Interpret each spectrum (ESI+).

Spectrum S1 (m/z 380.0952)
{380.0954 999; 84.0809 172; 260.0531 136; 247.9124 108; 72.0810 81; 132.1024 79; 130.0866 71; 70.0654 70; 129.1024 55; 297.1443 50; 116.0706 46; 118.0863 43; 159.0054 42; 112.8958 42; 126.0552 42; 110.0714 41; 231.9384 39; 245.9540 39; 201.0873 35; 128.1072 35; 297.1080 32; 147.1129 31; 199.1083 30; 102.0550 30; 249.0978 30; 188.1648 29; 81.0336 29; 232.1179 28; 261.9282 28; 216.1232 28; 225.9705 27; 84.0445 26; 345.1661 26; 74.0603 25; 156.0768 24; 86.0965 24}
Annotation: Small ions: 132.1024 C6H14NO2+, 130.0866 C6H12NO2+, 84.0809 C5H10N+, 72.0810 C4H10N+, 70.0654 C4H8N+. tR 16 s.

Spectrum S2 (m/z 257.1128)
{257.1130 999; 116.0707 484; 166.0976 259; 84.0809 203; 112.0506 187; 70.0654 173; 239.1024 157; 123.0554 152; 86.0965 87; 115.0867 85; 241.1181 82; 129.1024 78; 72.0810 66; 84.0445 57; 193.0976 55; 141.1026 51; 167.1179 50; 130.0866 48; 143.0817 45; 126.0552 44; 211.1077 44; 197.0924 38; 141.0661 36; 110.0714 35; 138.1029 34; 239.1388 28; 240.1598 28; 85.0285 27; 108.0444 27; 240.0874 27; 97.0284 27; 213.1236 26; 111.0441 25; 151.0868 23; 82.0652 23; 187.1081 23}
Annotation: Best ion formula, uncertain: C11H17N2O5+. Confidence 0.59. tR 20 s.

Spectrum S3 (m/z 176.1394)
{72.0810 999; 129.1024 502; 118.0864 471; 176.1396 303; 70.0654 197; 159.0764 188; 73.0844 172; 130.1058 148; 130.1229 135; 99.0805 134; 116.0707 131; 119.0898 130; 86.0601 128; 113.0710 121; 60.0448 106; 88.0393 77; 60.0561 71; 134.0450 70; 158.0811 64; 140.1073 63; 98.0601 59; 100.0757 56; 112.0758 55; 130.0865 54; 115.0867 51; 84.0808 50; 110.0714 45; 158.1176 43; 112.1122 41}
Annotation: Main product ions: 129.1024 C6H13N2O+, 72.0810 C4H10N+. Best ion formula, uncertain: C7H18N3O2+. Class: Carboxylic acids and derivatives. Confidence 0.57. tR 20 s.

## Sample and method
Organism or sample type: Homo sapiens
Acquired on: Q Exactive
Preparation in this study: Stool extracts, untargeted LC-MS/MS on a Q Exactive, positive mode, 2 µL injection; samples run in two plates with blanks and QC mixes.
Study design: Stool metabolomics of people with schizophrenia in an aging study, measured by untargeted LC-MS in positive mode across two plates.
Material: stool
Method: positive mode, Q Exactive
Clinical group: schizophrenia
Title: Schizophrenia and aging study
Accession: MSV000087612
